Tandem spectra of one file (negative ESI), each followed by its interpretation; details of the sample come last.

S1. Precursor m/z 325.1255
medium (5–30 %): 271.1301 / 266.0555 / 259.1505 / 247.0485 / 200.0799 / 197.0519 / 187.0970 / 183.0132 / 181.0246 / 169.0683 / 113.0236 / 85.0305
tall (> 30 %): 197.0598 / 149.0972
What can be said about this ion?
No confident match or formula. RT 6.6 min. Energy setting: 15.

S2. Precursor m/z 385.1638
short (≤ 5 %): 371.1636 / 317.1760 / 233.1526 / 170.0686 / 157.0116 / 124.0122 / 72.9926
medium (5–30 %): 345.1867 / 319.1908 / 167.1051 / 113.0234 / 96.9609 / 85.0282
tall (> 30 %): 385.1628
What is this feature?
No annotation. RT 6.6 min. Energy setting: 15.

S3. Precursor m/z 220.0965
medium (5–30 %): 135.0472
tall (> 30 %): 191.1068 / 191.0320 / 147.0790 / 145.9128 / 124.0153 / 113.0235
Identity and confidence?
Composition C12H14NO3-; not identified further. A better scan would help confirm this. Some main peaks are unassigned, so the spectrum may be mixed. RT 6.6 min. Energy setting: 15.

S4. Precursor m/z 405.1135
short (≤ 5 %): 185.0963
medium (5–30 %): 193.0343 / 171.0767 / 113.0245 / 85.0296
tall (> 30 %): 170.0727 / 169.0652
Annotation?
Tentative formulas, best first: C15H21N2O11- (100% of fragment height). RT 6.6 min. Energy setting: 15.

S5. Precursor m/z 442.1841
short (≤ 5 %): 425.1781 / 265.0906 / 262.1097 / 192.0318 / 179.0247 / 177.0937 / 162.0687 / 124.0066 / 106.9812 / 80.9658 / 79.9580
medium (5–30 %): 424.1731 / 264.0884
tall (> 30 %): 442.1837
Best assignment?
Neutral losses: H2O to 424.1731. Tentative formulas, best first: C20H32N3O4S2- (100% of fragment height). RT 6.6 min. Energy setting: 15.

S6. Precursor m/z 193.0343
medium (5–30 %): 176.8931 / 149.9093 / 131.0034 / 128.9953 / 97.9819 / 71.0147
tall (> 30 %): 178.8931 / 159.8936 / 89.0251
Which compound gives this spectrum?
Best ion formula, uncertain: C6H9O7-. This ion alone may not settle the call. Some main peaks are unassigned, so the spectrum may be mixed. RT 6.7 min. Energy setting: 15.

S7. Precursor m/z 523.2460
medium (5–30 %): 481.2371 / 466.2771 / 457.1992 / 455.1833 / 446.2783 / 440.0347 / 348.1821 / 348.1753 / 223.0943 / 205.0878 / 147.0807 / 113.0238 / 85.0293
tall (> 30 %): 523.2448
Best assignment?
Neutral losses: C2H2O to 481.2371, C5H8 to 455.1833. RT 6.7 min. Energy setting: 15.

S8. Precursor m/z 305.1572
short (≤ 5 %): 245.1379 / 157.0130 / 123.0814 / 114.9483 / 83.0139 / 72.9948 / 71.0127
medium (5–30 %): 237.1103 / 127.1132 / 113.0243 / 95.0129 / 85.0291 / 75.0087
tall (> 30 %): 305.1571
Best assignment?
Neutral losses: C2H4O2 to 245.1379. RT 6.7 min. Energy setting: 15.

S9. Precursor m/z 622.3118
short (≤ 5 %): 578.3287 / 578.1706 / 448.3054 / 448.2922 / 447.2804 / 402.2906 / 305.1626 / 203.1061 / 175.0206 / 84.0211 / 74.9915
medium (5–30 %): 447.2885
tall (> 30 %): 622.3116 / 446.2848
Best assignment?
Tentative formulas, best first: C32H49NO9P- (86% of fragment height); C34H44N3O8- (86% of fragment height). The first would be C32H50NO9P as [M-H]-. If C32H49NO9P-: main product ions: 448.3054 C26H42NO5-, 446.2848 C26H41NO3P-. RT 6.7 min. Energy setting: 15.

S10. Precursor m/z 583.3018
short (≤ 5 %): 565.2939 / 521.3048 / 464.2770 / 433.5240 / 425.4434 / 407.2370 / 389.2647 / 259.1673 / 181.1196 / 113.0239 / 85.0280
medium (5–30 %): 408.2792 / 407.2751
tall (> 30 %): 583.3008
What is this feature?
Best ion formula, uncertain: C32H43N2O8-. (p = 0.59). RT 6.8 min. Energy setting: 15.
Fragment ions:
  113.0239: C5H5O3-
  181.1196: C6H17N2O4-
  259.1673: C12H23N2O4-
  521.3048: C31H41N2O5- loss of CH2O3
  565.2939: C32H41N2O7- loss of H2O
  583.3008: precursor

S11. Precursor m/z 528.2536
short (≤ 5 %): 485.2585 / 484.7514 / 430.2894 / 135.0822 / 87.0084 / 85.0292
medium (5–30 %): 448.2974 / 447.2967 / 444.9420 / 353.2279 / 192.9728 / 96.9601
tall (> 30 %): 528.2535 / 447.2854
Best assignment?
Neutral losses: SO3 to 448.2974. RT 6.8 min. Energy setting: 15.

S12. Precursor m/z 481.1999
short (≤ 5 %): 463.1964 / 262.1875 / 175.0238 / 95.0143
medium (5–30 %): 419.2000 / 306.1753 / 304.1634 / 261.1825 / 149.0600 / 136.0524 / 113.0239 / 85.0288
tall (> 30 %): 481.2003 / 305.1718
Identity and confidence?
Tentative formulas, best first: C26H29N2O7- (90% of fragment height). RT 6.8 min. Energy setting: 15.

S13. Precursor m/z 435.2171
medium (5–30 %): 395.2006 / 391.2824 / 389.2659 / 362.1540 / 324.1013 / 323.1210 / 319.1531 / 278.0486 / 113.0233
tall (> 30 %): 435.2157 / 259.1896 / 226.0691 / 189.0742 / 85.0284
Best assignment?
Tentative formulas, best first: C19H35N2O7S- (83% of fragment height). RT 6.9 min. Energy setting: 15.

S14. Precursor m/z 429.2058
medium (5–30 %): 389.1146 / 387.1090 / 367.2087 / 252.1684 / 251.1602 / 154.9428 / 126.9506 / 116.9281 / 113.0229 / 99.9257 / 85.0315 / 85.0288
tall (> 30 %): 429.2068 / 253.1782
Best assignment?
Unknown. RT 6.9 min. Energy setting: 15.

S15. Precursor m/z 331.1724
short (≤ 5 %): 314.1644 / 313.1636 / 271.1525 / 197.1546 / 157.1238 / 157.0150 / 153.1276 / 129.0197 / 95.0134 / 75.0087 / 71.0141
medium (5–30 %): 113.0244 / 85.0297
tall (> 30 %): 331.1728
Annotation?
Neutral losses: H2O to 313.1636, C2H4O2 to 271.1525. RT 6.9 min. Energy setting: 15.

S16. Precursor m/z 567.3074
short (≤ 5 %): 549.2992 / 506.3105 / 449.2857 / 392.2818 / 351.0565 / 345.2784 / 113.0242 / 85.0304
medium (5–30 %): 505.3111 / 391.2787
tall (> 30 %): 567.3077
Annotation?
Neutral losses: C6H8O6 to 391.2787. Tentative formulas, best first: C25H48N2O10P- (90% of fragment height). RT 6.9 min. Energy setting: 15.

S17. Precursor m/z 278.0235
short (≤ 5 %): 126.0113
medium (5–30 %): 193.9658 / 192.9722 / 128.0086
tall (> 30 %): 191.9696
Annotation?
Reads as inorganic or metal-containing ion. (p = 0.80). RT 7.0 min. Energy setting: 15.

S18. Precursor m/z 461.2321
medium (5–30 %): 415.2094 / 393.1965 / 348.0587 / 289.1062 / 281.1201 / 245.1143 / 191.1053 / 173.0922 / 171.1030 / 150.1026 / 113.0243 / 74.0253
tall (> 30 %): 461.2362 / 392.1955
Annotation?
Not annotated. RT 7.0 min. Energy setting: 15.

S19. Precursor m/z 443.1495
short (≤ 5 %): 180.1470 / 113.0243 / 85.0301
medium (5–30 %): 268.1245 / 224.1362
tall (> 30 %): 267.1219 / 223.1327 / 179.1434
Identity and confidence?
Tentative formulas, best first: C19H27N2O8S- (95% of fragment height). RT 7.1 min. Energy setting: 15.

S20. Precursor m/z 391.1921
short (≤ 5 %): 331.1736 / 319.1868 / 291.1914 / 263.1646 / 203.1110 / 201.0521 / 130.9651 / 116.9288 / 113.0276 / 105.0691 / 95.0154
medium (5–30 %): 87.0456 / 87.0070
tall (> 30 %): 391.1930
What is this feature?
Neutral losses: C2H4O2 to 331.1736. RT 7.1 min. Energy setting: 15.

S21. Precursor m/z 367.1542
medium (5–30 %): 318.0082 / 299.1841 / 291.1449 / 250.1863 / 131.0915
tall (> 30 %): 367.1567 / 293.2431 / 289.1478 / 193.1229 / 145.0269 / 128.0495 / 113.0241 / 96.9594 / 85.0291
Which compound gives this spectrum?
Best ion formula, uncertain: C16H28ClO7-. This ion alone may not settle the call. RT 7.1 min. Energy setting: 15.

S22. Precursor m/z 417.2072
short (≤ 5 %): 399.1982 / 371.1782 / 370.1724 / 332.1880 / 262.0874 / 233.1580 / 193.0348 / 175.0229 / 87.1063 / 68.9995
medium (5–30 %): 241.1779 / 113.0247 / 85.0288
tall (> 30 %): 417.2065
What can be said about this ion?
Neutral losses: H2O to 399.1982, C6H8O6 to 241.1779. RT 7.1 min. Energy setting: 15.

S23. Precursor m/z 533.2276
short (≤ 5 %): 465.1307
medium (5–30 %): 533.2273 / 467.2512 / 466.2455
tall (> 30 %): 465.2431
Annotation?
Tentative formulas, best first: C21H43O11P2- (90% of fragment height). RT 7.1 min. Energy setting: 15.

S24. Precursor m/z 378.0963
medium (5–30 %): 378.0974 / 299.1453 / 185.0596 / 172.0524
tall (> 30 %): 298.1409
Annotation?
Neutral losses: SO3 to 298.1409. Tentative formulas, best first: C13H20N3O8S- (69% of fragment height). RT 7.2 min. Energy setting: 15.

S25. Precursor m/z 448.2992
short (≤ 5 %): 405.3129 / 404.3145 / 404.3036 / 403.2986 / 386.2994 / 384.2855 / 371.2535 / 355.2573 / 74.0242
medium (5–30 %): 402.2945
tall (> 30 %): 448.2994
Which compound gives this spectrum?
Neutral losses: CH2O2 to 402.2945, CH2O2 + H2O to 384.2855. Tentative formulas, best first: C26H43NO3P- (84% of fragment height). RT 7.3 min. Energy setting: 15.

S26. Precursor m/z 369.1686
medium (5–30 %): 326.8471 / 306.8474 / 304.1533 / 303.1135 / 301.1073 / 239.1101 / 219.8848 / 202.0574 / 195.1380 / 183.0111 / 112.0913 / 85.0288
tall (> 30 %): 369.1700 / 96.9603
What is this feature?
Neutral losses: C5H8 to 301.1073. RT 7.4 min. Energy setting: 15.

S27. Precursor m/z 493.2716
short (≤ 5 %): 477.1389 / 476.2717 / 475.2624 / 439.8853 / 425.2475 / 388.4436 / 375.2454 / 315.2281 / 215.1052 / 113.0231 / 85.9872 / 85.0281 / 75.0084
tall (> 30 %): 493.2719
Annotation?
Neutral losses: H2O to 475.2624. RT 7.5 min. Energy setting: 15.

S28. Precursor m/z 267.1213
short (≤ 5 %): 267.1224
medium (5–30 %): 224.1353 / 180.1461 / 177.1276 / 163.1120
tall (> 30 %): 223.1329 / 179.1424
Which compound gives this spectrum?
Best ion formula, uncertain: C14H19O5-. A better scan would help confirm this. RT 7.7 min. Energy setting: 15.

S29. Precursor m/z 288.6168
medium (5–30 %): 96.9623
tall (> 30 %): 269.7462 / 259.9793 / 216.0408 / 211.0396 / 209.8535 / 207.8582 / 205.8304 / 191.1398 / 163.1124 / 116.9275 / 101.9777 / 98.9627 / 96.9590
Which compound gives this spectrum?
Reads as multiply charged ion. This ion alone may not settle the call. (p = 0.90). RT 7.9 min. Energy setting: 15.

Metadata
Mass spectrometer: Waters SYNAPT G2-S
